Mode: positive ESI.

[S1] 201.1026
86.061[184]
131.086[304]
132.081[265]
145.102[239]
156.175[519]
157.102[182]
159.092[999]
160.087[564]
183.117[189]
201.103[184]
Best ion formula, uncertain: C12H13N2O+. Eluted at 7.6 min.

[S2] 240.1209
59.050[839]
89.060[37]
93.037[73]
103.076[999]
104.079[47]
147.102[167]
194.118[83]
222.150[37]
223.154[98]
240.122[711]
Ion C10H19NNaO4+, likely [M+Na]+ of C10H19NO4; structure open. Another ion of the same compound would help confirm this. Eluted at 7.6 min.
Peak formulas, by exact mass: 240.122: precursor | 147.102: C7H15O3+ loss of C3H4NNaO | 103.076: C5H11O2+ loss of C5H8NNaO2 | 59.050: C3H7O+ loss of C7H12NNaO3

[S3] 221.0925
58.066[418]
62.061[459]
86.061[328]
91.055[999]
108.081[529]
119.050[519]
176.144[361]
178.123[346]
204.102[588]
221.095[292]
Ion C11H13N2O3+, likely [M+H]+ of C11H12N2O3; structure open. Eluted at 7.5 min.
Peak formulas, by exact mass: 221.095: precursor | 119.050: C8H7O+ loss of C3H6N2O2 | 108.081: C7H10N+ loss of C4H3NO3 | 91.055: C7H7+ loss of C4H6N2O3 | 86.061: C4H8NO+ loss of C7H5NO2 | 62.061: C2H8NO+ loss of C9H5NO2 | 58.066: C3H8N+ loss of C8H5NO3

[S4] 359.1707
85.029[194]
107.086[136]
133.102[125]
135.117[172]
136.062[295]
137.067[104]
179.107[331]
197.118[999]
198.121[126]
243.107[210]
[M+H]+ of C17H26O8; a weak lead is CC1(C)CC(OC2OC(CO)C(O)C(O)C2O)CC2(C)OC(=O)C=C12 or something close to it. Eluted at 7.6 min.
Structure candidates for C17H26O8 [M+H]+, most likely first: 0.29 CC1(C)CC(OC2OC(CO)C(O)C(O)C2O)CC2(C)OC(=O)C=C12 | 0.71 other
Peak formulas, by exact mass: 197.118: C11H17O3+ loss of C6H10O5 | 179.107: C11H15O2+ loss of C6H12O6 | 135.117: C10H15+ | 133.102: C10H13+ | 107.086: C8H11+ | 85.029: C4H5O2+

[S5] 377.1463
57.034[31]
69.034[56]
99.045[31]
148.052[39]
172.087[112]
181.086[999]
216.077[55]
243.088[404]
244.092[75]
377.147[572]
[M+H]+ of C17H20N4O6, probably Riboflavin, Cc1cc2nc3c(=O)[nH]c(=O)nc-3n(CC(O)C(O)C(O)CO)c2cc1C. Likely class: Pteridines and derivatives. Eluted at 7.5 min.
Structure candidates for C17H20N4O6 [M+H]+, most likely first: 0.72 Riboflavin, Cc1cc2nc3c(=O)[nH]c(=O)nc-3n(CC(O)C(O)C(O)CO)c2cc1C | 0.11 Cc1cc2nc3[nH]c(=O)n(CC(O)C(O)C(O)CO)c(=O)c3nc2cc1C | 0.07 Cc1cc2nc(-c3nnco3)c(=O)n(CC(O)C(O)C(O)CO)c2cc1C | 0.04 Cc1cccc2c1nc1c(=O)n(C)c(=O)nc-1n2CC(O)C(O)C(O)CO | 0.06 other
Peak formulas, by exact mass: 377.147: precursor | 216.077: C11H10N3O2+ loss of C6H11NO4 | 181.086: C10H13O3+ loss of C7H8N4O3 | 172.087: C10H10N3+ | 69.034: C4H5O+

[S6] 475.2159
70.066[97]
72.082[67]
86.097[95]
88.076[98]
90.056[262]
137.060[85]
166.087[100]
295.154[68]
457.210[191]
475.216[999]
Mass differences fit C6H12O6 to 295.154. Low-mass fragments fit 166.087 C9H12NO2+, 90.056 C3H8NO2+, 88.076 C4H10NO+, 86.097 C5H12N+, 70.066 C4H8N+. No confident formula. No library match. Eluted at 7.5 min.

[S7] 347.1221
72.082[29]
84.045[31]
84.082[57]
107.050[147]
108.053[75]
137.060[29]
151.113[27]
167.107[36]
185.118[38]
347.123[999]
Best ion formula, uncertain: C15H20N2NaO6+. Another ion of the same compound would help confirm this. Eluted at 7.5 min.
Peak formulas, by exact mass: 347.123: precursor | 185.118: C10H17O3+ loss of C5H3N2NaO3 | 167.107: C10H15O2+ loss of C5H5N2NaO4 | 151.113: C10H15O+ loss of C5H5N2NaO5 | 137.060: C8H9O2+ | 107.050: C7H7O+ | 84.082: C5H10N+ | 84.045: C4H6NO+ | 72.082: C4H10N+

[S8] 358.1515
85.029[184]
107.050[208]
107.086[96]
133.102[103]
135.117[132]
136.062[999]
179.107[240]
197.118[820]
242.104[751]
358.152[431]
[M+H]+ of C17H19N5O4; a weak lead is OCC1OC(n2cnc3c(NCc4ccc(O)cc4)ncnc32)CC1O or something close to it. Eluted at 7.6 min.
Structure candidates for C17H19N5O4 [M+H]+, most likely first: 0.12 OCC1OC(n2cnc3c(NCc4ccc(O)cc4)ncnc32)CC1O | 0.88 other
Peak formulas, by exact mass: 358.152: precursor | 242.104: C12H12N5O+ loss of C5H8O3 | 197.118: C11H17O3+ loss of C6H3N5O | 179.107: C11H15O2+ loss of C6H5N5O2 | 136.062: C5H6N5+ | 135.117: C10H15+ | 133.102: C10H13+ | 107.086: C8H11+ | 107.050: C7H7O+ | 85.029: C4H5O2+

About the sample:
Species: Cyrtopodium glutiniferum
Mass spectrometer: Q Exactive Plus
Preparation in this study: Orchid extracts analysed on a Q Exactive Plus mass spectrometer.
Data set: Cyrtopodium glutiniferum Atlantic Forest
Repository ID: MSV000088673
